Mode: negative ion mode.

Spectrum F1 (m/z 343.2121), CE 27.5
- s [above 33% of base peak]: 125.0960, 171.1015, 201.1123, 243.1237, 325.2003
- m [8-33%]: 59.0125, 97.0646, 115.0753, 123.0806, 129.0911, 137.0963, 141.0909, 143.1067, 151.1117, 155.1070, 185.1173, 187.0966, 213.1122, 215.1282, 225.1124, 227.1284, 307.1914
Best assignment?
Composition C18H31O6-; not identified further.

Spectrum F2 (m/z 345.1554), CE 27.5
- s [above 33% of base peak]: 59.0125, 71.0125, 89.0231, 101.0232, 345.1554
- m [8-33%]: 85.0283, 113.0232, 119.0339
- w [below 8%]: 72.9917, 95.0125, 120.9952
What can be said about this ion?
Tentative composition C16H25O8-. The call may need more than this one scan.

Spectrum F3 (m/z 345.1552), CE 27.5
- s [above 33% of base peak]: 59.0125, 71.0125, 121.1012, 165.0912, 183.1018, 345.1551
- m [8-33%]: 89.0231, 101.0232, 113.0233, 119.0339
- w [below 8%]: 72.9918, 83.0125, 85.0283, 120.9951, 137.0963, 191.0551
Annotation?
Mass differences fit C6H10O5 to 183.1018, C6H12O6 to 165.0912. Formula: undetermined. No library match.

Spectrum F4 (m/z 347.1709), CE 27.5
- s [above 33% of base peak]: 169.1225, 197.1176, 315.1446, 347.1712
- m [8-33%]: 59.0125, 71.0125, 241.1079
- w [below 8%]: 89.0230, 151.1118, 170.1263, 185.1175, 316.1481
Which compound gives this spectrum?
C16H27O8-; most likely C16H28O8 as [M-H]-. No structure assigned.

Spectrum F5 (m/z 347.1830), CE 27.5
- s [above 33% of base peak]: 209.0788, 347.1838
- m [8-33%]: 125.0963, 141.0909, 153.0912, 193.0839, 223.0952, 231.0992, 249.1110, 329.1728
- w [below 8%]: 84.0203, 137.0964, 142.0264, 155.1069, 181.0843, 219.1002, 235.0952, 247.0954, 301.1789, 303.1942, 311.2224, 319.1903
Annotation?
Mass differences fit H2O to 329.1728, CO2 to 303.1942, CH2O2 to 301.1789. Formula: undetermined. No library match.

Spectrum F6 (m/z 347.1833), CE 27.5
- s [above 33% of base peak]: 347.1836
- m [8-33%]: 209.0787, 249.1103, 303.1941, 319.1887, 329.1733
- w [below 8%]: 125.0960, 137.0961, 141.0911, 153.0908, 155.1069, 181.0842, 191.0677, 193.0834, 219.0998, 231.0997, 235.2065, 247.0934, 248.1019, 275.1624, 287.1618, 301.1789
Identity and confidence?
Mass differences fit H2O to 329.1733, CO to 319.1887, CO2 to 303.1941, C2H4O2 to 287.1618. Formula candidates: C15H27N2O7-, score 0.42. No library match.

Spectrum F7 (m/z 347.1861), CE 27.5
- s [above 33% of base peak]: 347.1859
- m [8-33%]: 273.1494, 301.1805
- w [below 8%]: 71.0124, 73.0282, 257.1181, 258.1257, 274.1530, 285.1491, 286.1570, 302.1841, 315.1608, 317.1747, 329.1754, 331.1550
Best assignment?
Composition C20H27O5-; not identified further.

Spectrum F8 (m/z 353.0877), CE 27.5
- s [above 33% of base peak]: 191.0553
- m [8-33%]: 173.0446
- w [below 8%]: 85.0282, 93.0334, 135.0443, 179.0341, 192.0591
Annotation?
Tentative composition C16H17O9-. The call may need more than this one scan.

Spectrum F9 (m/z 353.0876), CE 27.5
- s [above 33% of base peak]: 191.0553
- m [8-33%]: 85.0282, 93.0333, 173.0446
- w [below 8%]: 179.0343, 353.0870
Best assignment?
Tentative composition C16H17O9-. The call may need more than this one scan.

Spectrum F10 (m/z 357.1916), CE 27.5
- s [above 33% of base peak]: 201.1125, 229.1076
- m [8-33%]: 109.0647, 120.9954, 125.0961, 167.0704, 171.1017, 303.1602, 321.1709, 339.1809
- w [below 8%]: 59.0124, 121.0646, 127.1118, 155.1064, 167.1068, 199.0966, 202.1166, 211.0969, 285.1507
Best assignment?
Mass differences fit H2O to 339.1809, 2 H2O to 321.1709, 3 H2O to 303.1602. Formula: undetermined. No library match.

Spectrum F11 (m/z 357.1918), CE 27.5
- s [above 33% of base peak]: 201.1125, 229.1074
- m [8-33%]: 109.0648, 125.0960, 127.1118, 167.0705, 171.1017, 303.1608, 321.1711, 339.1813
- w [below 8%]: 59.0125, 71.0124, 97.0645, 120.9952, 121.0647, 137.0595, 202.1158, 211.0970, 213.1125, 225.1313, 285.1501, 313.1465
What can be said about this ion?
Mass differences fit H2O to 339.1813, 2 H2O to 321.1711, 3 H2O to 303.1608. Formula: undetermined. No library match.

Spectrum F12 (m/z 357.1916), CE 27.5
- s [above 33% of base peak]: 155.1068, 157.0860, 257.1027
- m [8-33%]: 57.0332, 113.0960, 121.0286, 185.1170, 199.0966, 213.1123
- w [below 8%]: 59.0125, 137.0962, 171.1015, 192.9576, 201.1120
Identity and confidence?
Tentative composition C18H29O7-.

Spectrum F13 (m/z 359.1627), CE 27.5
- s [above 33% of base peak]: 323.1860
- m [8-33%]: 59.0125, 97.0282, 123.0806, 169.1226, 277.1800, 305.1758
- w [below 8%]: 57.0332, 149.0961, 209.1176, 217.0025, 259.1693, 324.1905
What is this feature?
C18H28ClO5-; most likely C18H28O5 as [M+Cl]-. No structure assigned.

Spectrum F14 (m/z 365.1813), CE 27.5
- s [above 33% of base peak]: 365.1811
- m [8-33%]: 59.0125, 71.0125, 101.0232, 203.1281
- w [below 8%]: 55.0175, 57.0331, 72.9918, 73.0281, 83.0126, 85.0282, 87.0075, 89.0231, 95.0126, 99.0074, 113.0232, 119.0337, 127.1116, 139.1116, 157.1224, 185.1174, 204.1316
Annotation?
Mass differences fit C6H10O5 to 203.1281, C6H12O6 to 185.1174. Formula: undetermined. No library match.

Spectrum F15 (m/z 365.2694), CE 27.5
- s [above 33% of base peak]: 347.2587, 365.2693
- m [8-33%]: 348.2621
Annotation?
Composition C22H37O4-; not identified further.

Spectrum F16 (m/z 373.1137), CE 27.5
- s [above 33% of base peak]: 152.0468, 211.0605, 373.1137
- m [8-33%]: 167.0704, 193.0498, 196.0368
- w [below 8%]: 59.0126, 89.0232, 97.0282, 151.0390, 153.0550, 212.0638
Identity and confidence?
Mass differences fit C6H10O5 to 211.0605, C6H12O6 to 193.0498. Low-mass fragments fit 152.0468 C6H6N3O2-. Formula: undetermined. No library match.

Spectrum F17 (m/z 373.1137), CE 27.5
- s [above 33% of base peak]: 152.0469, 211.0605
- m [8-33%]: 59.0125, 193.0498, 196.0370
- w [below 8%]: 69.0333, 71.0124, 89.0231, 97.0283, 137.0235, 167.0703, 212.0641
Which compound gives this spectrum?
Mass differences fit C6H10O5 to 211.0605, C6H12O6 to 193.0498. Low-mass fragments fit 152.0469 C6H6N3O2-. Formula: undetermined. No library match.

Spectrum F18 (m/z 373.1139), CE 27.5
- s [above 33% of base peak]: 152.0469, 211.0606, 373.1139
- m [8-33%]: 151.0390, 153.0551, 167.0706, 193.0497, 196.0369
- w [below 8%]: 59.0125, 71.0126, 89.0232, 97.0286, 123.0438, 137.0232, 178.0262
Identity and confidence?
Mass differences fit C6H10O5 to 211.0606. Low-mass fragments fit 152.0469 C6H6N3O2-. Formula: undetermined. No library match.

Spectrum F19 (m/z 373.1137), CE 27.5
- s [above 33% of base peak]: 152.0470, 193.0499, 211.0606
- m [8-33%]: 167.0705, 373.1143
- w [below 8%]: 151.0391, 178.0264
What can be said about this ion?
Mass differences fit C6H10O5 to 211.0606, C6H12O6 to 193.0499. Low-mass fragments fit 152.0470 C6H6N3O2-. Formula: undetermined. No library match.

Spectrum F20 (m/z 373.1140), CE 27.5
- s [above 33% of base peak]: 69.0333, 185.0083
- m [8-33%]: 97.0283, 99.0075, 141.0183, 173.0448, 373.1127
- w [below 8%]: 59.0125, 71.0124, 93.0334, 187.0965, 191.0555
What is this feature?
C16H21O10-; most likely C16H22O10 as [M-H]-. No structure assigned.

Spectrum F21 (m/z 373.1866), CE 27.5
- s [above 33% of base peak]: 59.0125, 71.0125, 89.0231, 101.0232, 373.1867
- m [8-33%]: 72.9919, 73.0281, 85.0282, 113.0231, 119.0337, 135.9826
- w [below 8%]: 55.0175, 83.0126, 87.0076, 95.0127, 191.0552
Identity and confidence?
Tentative composition C18H29O8-. The call may need more than this one scan.

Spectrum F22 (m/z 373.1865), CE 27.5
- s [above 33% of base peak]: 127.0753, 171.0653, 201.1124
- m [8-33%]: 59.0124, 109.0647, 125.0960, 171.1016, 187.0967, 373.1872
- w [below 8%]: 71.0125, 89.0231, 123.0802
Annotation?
Composition C18H29O8-; not identified further.

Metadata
Species named by the depositors: Hydrangea macrophylla
Instrument: Q Exactive
Title: Reference metabolome of Hydrangea macrophylla, several tissues, redundant spectra removed
